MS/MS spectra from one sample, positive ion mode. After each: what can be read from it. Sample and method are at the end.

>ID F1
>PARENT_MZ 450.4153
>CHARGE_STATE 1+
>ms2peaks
57.0706;14% C4H9+,
74.0970;100%,
75.1002;4%,
89.0602;48%,
109.1011;4%,
133.0861;19%,
217.1975;13%,
239.1475;9%,
303.3499;3%
Assignment: Tentative composition C25H56NO5+. Estimated probability 0.66. Retention 11.8 min.

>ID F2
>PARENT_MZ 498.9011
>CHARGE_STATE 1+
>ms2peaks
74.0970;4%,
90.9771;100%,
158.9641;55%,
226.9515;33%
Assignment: Probably not a sample metabolite as such: salt cluster ion, C7H3O10F6Na6+. Estimated probability 0.96. Retention 11.8 min.

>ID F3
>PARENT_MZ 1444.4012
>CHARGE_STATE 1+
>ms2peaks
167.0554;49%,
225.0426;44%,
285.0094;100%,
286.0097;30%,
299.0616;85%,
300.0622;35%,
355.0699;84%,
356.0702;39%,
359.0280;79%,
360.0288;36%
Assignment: Likely siloxane background ion. Estimated probability 0.95. Retention 11.8 min.

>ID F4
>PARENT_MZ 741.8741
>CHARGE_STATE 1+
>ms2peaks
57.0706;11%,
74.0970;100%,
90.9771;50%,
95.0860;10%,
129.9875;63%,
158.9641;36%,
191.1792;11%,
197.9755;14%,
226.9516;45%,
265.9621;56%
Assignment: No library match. No formula scored well. Small ions: 95.0860 C7H11+. Retention 11.8 min.

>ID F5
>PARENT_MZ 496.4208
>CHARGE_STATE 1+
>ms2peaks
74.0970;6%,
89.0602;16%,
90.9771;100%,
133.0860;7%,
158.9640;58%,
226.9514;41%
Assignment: Tentative composition C26H58NO7+. Some main peaks are unassigned, so the spectrum may be mixed. Retention 11.8 min.

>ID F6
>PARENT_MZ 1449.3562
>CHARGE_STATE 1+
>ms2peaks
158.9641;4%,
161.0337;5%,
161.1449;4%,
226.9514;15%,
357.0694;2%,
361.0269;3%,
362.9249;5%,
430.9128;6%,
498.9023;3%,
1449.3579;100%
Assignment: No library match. No formula scored well. Retention 11.9 min.

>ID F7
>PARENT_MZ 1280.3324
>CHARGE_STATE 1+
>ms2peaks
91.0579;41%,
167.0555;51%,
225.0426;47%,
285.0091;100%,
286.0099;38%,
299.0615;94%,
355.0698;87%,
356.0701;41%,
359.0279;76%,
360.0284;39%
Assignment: Likely siloxane background ion. Estimated probability 0.95. Retention 11.9 min.

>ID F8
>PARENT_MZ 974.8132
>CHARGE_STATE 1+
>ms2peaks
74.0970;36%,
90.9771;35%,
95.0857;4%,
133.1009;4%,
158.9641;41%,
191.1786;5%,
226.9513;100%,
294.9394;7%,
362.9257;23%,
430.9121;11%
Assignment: Probably not a sample metabolite as such: salt cluster ion, C14H10O24F6Na13+. A better scan would help confirm this. Estimated probability 0.86. Retention 11.9 min.

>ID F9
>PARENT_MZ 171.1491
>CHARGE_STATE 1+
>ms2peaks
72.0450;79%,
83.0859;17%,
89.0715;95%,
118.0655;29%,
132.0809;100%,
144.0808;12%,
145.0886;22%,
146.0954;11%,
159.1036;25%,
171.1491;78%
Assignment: C9H19N2O+; most likely C9H18N2O as [M+H]+. No structure assigned. Retention 11.9 min.

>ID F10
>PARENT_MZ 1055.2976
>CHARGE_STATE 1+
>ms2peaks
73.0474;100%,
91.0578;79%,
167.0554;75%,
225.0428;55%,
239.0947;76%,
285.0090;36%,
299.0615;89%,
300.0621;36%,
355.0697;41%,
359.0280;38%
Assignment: Likely siloxane background ion. Estimated probability 0.95. Retention 11.9 min.

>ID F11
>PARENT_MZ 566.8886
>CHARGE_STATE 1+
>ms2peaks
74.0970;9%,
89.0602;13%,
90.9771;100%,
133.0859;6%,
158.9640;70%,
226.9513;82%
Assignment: Likely inorganic or metal-containing ion. Estimated probability 0.80. Retention 11.9 min.

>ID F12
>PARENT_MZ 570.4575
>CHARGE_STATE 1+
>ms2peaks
57.0705;4%,
74.0970;15%,
87.0443;5% C4H7O2+,
89.0602;100% C4H9O2+,
90.0634;5%,
133.0860;44%,
177.1119;10% C8H17O4+,
371.2267;3%
Assignment: C29H64NO9+; most likely C29H60O9 as [M+NH4]+. No structure assigned. Likely class: Organooxygen compounds. Estimated probability 0.71. Retention 11.9 min.
Ranked candidates for C29H60O9 [M+NH4]+: CCCCCCCCCCCCCOCCOCCOCCOCCOCCOCCOCCOCCO: 0.19 | not listed: 0.81

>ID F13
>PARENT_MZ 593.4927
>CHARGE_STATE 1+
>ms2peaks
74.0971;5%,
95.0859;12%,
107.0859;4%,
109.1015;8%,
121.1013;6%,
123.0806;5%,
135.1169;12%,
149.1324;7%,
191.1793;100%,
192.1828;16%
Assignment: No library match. Tentative formulas, best first: C40H65O3+, score 0.81. If C40H65O3+: fragment formulas: 191.1793 C14H23+, 149.1324 C11H17+, 135.1169 C10H15+, 123.0806 C8H11O+, 109.1015 C8H13+, 95.0859 C7H11+. Retention 11.9 min.

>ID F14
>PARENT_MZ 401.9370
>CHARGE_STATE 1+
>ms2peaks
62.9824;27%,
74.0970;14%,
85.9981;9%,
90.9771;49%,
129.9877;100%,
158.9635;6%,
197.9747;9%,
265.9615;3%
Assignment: Likely inorganic or metal-containing ion. Estimated probability 0.80. Retention 11.9 min.

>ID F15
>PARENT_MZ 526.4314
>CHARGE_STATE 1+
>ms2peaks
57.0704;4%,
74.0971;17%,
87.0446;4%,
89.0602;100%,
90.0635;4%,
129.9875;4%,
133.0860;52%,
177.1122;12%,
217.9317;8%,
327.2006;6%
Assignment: Tentative composition C27H60NO8+. Likely class: Organooxygen compounds. Estimated probability 0.62. Retention 11.9 min.
Ranked candidates for C27H56O8 [M+NH4]+: CCCCCCCCCCCCCOCCOCCOCCOCCOCCOCCOCCO: 0.24 | CC(C)CCCCCCCCCCOCCOCCOCCOCCOCCOCCOCCO: 0.03 | CCCCCCCCCCCC(C)OCCOCCOCCOCCOCCOCCOCCO (in silico): 0.03 | not listed: 0.70

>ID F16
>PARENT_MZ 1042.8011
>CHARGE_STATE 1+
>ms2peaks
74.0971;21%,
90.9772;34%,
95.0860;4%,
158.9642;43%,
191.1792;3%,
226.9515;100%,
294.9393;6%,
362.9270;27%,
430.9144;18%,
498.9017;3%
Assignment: Probably not a sample metabolite as such: salt cluster ion, C15H11O26F6Na14+. Estimated probability 0.90. Retention 11.9 min.

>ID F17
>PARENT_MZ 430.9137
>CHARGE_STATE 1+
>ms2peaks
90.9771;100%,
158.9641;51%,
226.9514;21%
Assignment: Probably not a sample metabolite as such: salt cluster ion, C6H6O12Na7+. Estimated probability 0.84. Retention 11.9 min.

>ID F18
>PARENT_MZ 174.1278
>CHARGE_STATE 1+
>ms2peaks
73.0289;5%,
102.0917;3%,
118.0653;7% C8H8N+ (C4H8 lost),
132.0809;25% C9H10N+ (C3H6 lost),
144.0802;3% C10H10N+ (C2H6 lost),
145.0892;5% C10H11N+•,
148.0967;3%,
158.0954;2%,
159.1038;6% C11H13N+•,
174.1277;100% precursor
Assignment: Likely 2,2,4-Trimethyl-1,2-dihydroquinoline, CC1=CC(C)(C)Nc2ccccc21 (C12H15N, [M+H]+). Estimated probability 0.83. Retention 11.9 min.
Ranked candidates for C12H15N [M+H]+: 2,2,4-Trimethyl-1,2-dihydroquinoline, CC1=CC(C)(C)Nc2ccccc21: 0.83 | not listed: 0.17

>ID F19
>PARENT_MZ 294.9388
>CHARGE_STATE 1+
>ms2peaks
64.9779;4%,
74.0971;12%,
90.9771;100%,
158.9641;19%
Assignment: Likely inorganic or metal-containing ion. Estimated probability 0.80. Retention 11.9 min.

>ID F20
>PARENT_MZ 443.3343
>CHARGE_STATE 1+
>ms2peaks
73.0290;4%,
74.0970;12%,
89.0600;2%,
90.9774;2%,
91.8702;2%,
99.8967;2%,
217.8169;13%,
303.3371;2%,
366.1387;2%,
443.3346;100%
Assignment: The ion is C23H48NaO6+. This ion alone may not settle the call. Retention 11.9 min.

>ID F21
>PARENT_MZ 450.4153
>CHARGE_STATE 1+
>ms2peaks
57.0706;10% C4H9+,
74.0970;100%,
75.1003;4%,
89.0602;39%,
133.0860;19%,
216.8511;16%,
216.8767;4%,
239.1489;9%,
303.3309;4%
Assignment: Tentative composition C25H56NO5+. Estimated probability 0.66. Retention 11.9 min.

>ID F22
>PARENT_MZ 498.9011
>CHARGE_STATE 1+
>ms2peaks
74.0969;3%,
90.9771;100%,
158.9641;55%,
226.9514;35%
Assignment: Probably not a sample metabolite as such: salt cluster ion, C7H3O10F6Na6+. Estimated probability 0.96. Retention 11.9 min.

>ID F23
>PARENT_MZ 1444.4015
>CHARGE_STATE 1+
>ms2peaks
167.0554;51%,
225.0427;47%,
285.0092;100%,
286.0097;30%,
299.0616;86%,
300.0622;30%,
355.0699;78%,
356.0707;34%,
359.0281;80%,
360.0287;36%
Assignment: Likely siloxane background ion. Estimated probability 0.95. Retention 11.9 min.

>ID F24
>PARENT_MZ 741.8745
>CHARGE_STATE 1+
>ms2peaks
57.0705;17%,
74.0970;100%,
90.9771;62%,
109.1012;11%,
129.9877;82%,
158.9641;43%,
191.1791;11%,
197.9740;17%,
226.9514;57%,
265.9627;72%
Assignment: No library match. No formula scored well. Small ions: 109.1012 C8H13+. Retention 11.9 min.

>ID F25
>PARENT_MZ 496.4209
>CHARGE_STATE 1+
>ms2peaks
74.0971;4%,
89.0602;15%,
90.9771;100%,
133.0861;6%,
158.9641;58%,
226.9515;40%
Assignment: Tentative composition C26H58NO7+. Some main peaks are unassigned, so the spectrum may be mixed. Retention 12.0 min.

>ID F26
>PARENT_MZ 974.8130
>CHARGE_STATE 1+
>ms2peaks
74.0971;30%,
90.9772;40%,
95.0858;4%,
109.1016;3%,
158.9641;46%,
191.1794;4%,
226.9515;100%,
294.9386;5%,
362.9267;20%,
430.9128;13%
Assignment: Probably not a sample metabolite as such: salt cluster ion, C14H10O24F6Na13+. A better scan would help confirm this. Estimated probability 0.86. Retention 12.0 min.

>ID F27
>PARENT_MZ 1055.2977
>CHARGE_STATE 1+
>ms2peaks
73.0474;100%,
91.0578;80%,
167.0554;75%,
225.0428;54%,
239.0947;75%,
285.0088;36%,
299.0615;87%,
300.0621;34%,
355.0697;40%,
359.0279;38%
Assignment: Likely siloxane background ion. Estimated probability 0.95. Retention 12.0 min.

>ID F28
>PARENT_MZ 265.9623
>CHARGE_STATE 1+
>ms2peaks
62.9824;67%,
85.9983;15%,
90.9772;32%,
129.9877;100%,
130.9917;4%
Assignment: Likely inorganic or metal-containing ion. Estimated probability 0.80. Retention 12.0 min.

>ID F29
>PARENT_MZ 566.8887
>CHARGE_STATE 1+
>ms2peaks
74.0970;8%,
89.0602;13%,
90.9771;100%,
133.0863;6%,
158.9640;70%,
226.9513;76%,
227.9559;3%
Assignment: Likely inorganic or metal-containing ion. Estimated probability 0.80. Retention 12.0 min.

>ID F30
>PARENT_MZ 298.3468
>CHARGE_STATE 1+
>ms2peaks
57.0707;4% C4H9+,
71.0860;2% C5H11+,
72.0813;1% C4H10N+,
73.0288;1%,
74.0970;20% C4H12N+,
85.1015;1% C6H13+,
211.1473;2%,
217.0361;6%,
253.1948;4%,
298.3468;100% precursor
Assignment: The ion is C20H44N+. Likely class: Organonitrogen compounds. A better scan would help confirm this. Estimated probability 0.98. Retention 12.0 min.

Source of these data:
Source given for the study: environmental samples
Instrument: Q Exactive HF
Preparation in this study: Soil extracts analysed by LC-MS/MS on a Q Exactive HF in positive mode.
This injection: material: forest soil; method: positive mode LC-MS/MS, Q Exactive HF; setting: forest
Title: Tuebingen Forest Soil Meta-Metabolome
MassIVE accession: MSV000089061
